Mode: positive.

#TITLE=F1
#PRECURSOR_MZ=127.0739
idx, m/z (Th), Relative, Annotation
1, 81.0682, 100, 
2, 82.0629, 7, 
3, 84.0793, 8, 
4, 84.9589, 19, 
5, 86.0568, 8, 
6, 104.0274, 8, 
7, 108.9915, 5, 
8, 109.0621, 23, C5H10NaO+ (loss of H2O)
9, 127.0732, 67, C5H12NaO2+ precursor
END
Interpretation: Best ion formula, uncertain: C5H12NaO2+. This scan alone may not settle the call. Retention time: 0.6 min.

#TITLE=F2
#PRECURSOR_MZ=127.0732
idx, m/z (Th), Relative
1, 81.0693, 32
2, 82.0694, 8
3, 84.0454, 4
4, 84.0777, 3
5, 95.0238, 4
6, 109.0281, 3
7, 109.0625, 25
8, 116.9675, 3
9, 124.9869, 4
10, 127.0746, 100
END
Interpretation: Losses from the precursor: H2O to 109.0625. Low-mass fragments fit 81.0693 C6H9+. Retention time: 0.6 min.

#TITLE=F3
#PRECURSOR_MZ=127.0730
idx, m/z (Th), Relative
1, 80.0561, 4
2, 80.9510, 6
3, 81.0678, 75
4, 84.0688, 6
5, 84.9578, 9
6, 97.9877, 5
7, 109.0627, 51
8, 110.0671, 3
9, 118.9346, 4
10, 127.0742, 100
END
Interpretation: Losses from the precursor: H2O to 109.0627, CH2O2 to 81.0678. Ranked ion formulas (unconfirmed): C5H12NaO2+ (50% of fragment height). Retention time: 0.6 min.

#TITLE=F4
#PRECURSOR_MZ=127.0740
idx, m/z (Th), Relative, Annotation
1, 79.0451, 7, 
2, 81.0684, 37, 
3, 82.0623, 6, 
4, 84.0424, 5, 
5, 85.0289, 7, 
6, 109.0612, 41, C5H10NaO+ (loss of H2O)
7, 115.0458, 7, 
8, 116.9803, 5, 
9, 117.9545, 5, 
10, 127.0730, 100, C5H12NaO2+ precursor
END
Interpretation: Best ion formula, uncertain: C5H12NaO2+. This scan alone may not settle the call. Retention time: 0.7 min.

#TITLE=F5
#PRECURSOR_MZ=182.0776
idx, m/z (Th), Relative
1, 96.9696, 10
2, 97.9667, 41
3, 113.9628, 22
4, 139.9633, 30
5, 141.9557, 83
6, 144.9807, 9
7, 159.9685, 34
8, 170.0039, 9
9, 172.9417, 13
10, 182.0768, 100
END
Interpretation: Reads as inorganic or metal-containing ion. Retention time: 0.7 min.

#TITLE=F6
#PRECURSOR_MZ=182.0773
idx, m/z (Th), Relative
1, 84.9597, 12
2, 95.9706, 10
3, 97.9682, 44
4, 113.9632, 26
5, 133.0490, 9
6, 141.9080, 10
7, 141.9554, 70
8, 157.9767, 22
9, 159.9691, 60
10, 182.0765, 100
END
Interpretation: Reads as inorganic or metal-containing ion. Retention time: 0.7 min.

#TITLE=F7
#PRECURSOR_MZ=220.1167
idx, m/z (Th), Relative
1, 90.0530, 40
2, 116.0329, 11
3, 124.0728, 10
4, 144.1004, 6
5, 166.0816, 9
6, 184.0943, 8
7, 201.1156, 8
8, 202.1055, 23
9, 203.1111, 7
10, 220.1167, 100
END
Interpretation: Ion formula C9H18NO5+; adduct and structure open. This scan alone may not settle the call. Retention time: 0.8 min.

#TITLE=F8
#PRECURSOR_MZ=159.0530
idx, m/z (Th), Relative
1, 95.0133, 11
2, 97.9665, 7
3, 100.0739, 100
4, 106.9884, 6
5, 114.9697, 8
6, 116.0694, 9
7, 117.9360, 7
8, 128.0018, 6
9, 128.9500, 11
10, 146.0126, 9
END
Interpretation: No annotation. Retention time: 0.8 min.

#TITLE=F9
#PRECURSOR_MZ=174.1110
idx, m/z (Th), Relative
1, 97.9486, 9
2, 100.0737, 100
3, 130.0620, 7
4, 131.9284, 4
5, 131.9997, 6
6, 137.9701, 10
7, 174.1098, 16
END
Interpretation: Best ion formula, uncertain: C8H16NO3+. This scan alone may not settle the call. Some main peaks are unassigned, so the spectrum may be mixed. Retention time: 1.4 min.

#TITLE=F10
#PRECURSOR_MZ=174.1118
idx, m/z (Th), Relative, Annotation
1, 100.0754, 100, C5H10NO+ (loss of C3H6O2)
2, 101.0767, 6, 
3, 118.0802, 5, 
4, 119.0276, 8, 
5, 139.0360, 9, 
6, 143.0730, 5, 
7, 148.9427, 7, 
8, 156.0997, 12, 
9, 167.0189, 5, 
10, 174.1122, 13, C8H16NO3+ precursor
END
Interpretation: Ion C8H16NO3+, likely [M+H]+ of C8H15NO3; structure open. This scan alone may not settle the call. Retention time: 1.4 min.

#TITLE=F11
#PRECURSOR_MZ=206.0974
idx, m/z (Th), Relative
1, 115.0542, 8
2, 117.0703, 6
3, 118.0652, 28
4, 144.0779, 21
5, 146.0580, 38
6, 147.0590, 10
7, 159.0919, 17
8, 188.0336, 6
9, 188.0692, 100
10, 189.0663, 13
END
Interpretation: Best ion formula, uncertain: C15H12N+. Possibly formed in the source. Some main peaks are unassigned, so the spectrum may be mixed. Retention time: 1.4 min.

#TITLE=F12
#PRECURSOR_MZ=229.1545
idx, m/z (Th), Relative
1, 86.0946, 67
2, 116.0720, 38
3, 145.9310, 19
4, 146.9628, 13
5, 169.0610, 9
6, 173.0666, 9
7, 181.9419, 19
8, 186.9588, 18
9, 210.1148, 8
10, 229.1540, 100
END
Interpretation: Ion C11H21N2O3+, likely [M+H]+ of C11H20N2O3; structure open. Retention time: 1.7 min.

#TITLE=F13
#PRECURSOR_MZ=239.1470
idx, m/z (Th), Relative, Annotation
1, 89.0582, 92, C4H9O2+ (*CCOCCO)
2, 123.0442, 9, C7H7O2+ (loss of C3H16O4)
3, 131.0638, 11, 
4, 133.0851, 100, C6H13O3+ (*CCOCCOCCO)
5, 151.0973, 18, 
6, 177.1123, 27, C8H17O4+ (*CCOCCOCCOCCO)
7, 179.9916, 11, 
8, 195.1188, 16, 
9, 211.9611, 11, 
10, 239.1470, 93, C10H23O6+ precursor
END
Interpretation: Likely pentaethylene glycol, OCCOCCOCCOCCOCCO (C10H22O6, [M+H]+). Likely class: Organooxygen compounds. Retention time: 1.7 min.
Possible structures for C10H22O6 [M+H]+ (probability): pentaethylene glycol, OCCOCCOCCOCCOCCO: 0.73 | something else: 0.27

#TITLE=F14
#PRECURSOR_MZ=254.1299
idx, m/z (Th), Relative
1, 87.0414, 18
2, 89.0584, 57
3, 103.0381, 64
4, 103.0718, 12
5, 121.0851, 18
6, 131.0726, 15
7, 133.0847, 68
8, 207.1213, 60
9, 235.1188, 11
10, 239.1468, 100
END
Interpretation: Unassigned. Retention time: 1.8 min.

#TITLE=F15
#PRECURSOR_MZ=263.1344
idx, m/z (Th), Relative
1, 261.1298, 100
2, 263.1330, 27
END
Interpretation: Best ion formula, uncertain: C12H20N2NaO3+. This ion alone may not settle the call. Retention time: 1.8 min.

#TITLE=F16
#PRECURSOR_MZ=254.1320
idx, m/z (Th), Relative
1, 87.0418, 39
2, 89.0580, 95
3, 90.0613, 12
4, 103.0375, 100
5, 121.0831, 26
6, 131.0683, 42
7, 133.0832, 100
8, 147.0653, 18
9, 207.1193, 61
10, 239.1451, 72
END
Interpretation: Low-mass fragments fit 103.0375 C4H7O3+, 89.0580 C4H9O2+. Commonly read as 89.0580 (polyethylene glycol unit), though other structures fit. Retention time: 1.8 min.

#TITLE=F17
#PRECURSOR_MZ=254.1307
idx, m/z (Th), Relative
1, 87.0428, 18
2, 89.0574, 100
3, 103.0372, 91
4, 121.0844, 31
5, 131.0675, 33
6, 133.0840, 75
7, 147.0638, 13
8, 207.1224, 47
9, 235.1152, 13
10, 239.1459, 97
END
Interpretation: No confident match or formula. Retention time: 1.8 min.

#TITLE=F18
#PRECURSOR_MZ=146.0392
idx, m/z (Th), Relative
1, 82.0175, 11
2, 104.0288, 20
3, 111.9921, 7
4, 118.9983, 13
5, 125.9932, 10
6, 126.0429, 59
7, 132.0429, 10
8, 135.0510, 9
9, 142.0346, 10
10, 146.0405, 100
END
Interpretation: Losses from the precursor: C2H2O to 104.0288. Retention time: 1.8 min.

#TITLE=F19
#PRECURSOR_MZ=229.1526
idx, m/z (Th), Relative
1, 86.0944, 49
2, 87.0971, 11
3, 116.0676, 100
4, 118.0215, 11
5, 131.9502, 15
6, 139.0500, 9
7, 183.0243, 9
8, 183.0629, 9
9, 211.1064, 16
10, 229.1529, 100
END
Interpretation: Ion formula C11H21N2O3+; adduct and structure open. This scan alone may not settle the call. Some main peaks are unassigned, so the spectrum may be mixed. Retention time: 1.9 min.

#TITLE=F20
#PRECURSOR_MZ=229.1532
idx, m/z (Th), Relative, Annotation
1, 86.0956, 51, C5H12N+ (loss of C6H9NO3)
2, 96.0784, 7, 
3, 100.0735, 7, 
4, 116.0692, 100, C5H10NO2+ (loss of C6H11NO)
5, 141.1022, 10, C7H13N2O+ (loss of C4H8O2)
6, 163.9369, 13, 
7, 169.0930, 11, 
8, 211.1017, 26, 
9, 220.1236, 7, 
10, 229.1540, 79, C11H21N2O3+ precursor
END
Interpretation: Ion C11H21N2O3+, likely [M+H]+ of C11H20N2O3; structure open. This scan alone may not settle the call. Retention time: 1.9 min.
Possible structures for C11H20N2O3 [M+H]+ (probability): Leucylproline, CC(C)CC(N)C(=O)N1CCCC1C(=O)O: 0.27 | H-Ile-Pro-OH, CCC(C)C(N)C(=O)N1CCCC1C(=O)O: 0.14 | something else: 0.59

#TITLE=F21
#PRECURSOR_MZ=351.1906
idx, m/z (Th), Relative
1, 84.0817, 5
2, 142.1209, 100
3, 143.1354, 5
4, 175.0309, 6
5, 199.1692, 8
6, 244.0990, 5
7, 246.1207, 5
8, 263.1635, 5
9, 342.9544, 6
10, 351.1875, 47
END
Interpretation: Ranked ion formulas (unconfirmed): C18H27N2O5+ (42% of fragment height). Retention time: 2.0 min.

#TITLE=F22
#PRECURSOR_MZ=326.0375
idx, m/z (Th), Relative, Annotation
1, 160.0000, 13, C4H6N3S2+ (loss of C7H6N2O3)
2, 233.0368, 40, 
3, 246.0417, 35, C10H8N5OS+ (loss of CH4O2S)
4, 261.0321, 39, 
5, 262.0276, 16, C11H8N3O3S+ (loss of H4N2S)
6, 263.9997, 24, C9H6N5OS2+ (*c1sc2nc3nc(N)[nH]c(=O)c3nc2c1SC)
7, 279.9901, 17, 
8, 295.0157, 19, 
9, 308.0253, 38, C11H10N5O2S2+ (loss of H2O)
10, 326.0359, 100, C11H12N5O3S2+ precursor
END
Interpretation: Likely Urothion, CSc1c(C(O)CO)sc2nc3nc(N)[nH]c(=O)c3nc12 (C11H11N5O3S2, [M+H]+). Retention time: 2.1 min.
Possible structures for C11H11N5O3S2 [M+H]+ (probability): Urothion, CSc1c(C(O)CO)sc2nc3nc(N)[nH]c(=O)c3nc12: 0.83 | something else: 0.17

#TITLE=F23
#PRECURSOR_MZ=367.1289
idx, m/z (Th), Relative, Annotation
1, 145.0136, 6, C5H5O5+
2, 161.0632, 6, 
3, 163.0300, 7, 
4, 189.0401, 13, 
5, 207.0506, 5, 
6, 251.0795, 13, C15H11N2O2+ (loss of C5H8O3)
7, 277.0890, 12, 
8, 321.1210, 100, C19H17N2O3+ (loss of CH2O2)
9, 322.1238, 13, 
10, 365.1791, 12, 
END
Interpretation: Best ion formula, uncertain: C20H19N2O5+. This scan alone may not settle the call. Retention time: 2.1 min.

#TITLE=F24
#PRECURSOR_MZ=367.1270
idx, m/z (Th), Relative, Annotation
1, 145.0175, 6, 
2, 189.0426, 19, 
3, 207.0464, 5, 
4, 233.0631, 10, 
5, 251.0801, 19, 
6, 277.0962, 12, C14H14FN2O3+ (loss of C4H4F2)
7, 321.1207, 100, C17H16F3N2O+ (loss of CH2O2)
8, 322.1233, 12, 
9, 324.1319, 6, 
10, 347.1537, 5, 
END
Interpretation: Ion C18H18F3N2O3+, likely [M+H]+ of C18H17F3N2O3; structure open. This scan alone may not settle the call. Retention time: 2.1 min.
Possible structures for C18H17F3N2O3 [M+H]+ (probability): Ridogrel, O=C(O)CCCCON=C(c1cccnc1)c1cccc(C(F)(F)F)c1: 0.25 | something else: 0.75

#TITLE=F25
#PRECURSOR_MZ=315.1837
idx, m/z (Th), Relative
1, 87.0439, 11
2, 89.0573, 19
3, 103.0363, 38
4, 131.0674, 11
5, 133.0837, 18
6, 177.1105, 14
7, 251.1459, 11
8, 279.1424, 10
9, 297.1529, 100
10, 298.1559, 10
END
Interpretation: Likely magnesium adduct ion: MgC15H31O3S+. Retention time: 2.2 min.

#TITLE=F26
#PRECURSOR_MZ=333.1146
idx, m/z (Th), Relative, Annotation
1, 145.0132, 2, C5H5O5+ (loss of C7H17NaO4)
2, 163.0208, 1, C3H8NaO6+ (loss of C9H14O3)
3, 189.0421, 2, 
4, 233.0688, 4, 
5, 251.0760, 1, C9H15O8+ (loss of C3H7NaO)
6, 263.0587, 1, 
7, 265.1041, 1, 
8, 275.1102, 11, 
9, 277.0947, 2, 
10, 333.1147, 100, C12H22NaO9+ precursor
END
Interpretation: Best ion formula, uncertain: C12H22NaO9+. This scan alone may not settle the call. Retention time: 2.2 min.

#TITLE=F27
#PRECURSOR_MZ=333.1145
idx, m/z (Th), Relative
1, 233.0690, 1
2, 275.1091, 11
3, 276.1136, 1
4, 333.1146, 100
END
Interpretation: Best ion formula, uncertain: C12H22NaO9+. This scan alone may not settle the call. Retention time: 2.2 min.

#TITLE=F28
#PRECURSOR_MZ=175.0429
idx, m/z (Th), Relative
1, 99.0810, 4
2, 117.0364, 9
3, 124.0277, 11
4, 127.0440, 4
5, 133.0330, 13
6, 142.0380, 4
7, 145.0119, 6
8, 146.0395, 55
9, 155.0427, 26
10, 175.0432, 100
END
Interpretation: Losses from the precursor: C2H2O to 133.0330. Low-mass fragments fit 99.0810 C6H11O+. Retention time: 2.2 min.

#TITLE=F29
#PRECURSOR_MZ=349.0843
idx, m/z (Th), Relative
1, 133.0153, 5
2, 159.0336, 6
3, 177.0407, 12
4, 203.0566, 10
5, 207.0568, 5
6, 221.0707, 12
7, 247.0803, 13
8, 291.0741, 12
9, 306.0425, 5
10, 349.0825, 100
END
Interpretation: Unknown. Retention time: 2.2 min.

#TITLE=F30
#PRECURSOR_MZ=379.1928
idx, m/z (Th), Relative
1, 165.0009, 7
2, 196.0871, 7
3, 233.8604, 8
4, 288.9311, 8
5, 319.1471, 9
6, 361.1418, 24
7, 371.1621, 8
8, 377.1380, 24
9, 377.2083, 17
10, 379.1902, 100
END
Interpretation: Best ion formula, uncertain: C15H32NaO9+. This ion alone may not settle the call. Retention time: 2.3 min.

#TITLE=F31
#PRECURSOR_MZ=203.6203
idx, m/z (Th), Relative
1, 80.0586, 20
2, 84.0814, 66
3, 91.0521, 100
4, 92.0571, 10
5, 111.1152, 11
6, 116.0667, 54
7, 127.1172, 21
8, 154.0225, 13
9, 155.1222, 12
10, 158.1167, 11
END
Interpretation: Not annotated. Retention time: 2.3 min.

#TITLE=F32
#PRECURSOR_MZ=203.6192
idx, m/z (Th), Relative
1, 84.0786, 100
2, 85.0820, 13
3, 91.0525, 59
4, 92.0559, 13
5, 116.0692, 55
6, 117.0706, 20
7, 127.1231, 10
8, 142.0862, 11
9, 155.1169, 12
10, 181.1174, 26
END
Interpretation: No annotation. Retention time: 2.3 min.

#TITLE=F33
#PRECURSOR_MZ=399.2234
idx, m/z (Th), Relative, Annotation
1, 116.0692, 16, C5H10NO2+
2, 140.0675, 21, 
3, 157.0946, 40, 
4, 187.1095, 11, 
5, 197.1257, 19, 
6, 256.1631, 93, C12H22N3O3+ (loss of C6H9NO3)
7, 257.1679, 14, 
8, 284.1586, 100, C13H22N3O4+ (loss of C5H9NO2)
9, 285.1564, 15, 
10, 399.2238, 28, C18H31N4O6+ precursor
END
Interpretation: Ion C18H31N4O6+, likely [M+H]+ of C18H30N4O6; structure open. This scan alone may not settle the call. Retention time: 2.3 min.

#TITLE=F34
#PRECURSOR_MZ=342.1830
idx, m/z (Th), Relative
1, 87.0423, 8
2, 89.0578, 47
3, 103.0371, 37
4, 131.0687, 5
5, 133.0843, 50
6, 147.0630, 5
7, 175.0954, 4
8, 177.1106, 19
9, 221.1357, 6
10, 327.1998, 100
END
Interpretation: Likely magnesium adduct ion: MgC18H28N3S+. Retention time: 2.4 min.

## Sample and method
Species: Homo sapiens
Instrument: maXis impact HD
Preparation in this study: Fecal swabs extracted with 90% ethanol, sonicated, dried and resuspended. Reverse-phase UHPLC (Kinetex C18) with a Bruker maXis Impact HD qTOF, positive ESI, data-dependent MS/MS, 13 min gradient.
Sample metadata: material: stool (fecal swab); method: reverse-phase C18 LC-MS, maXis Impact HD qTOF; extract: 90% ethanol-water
Dataset: American Gut Phase 1 - Metabolomics
Tags: human, stool, fecal, metabolome
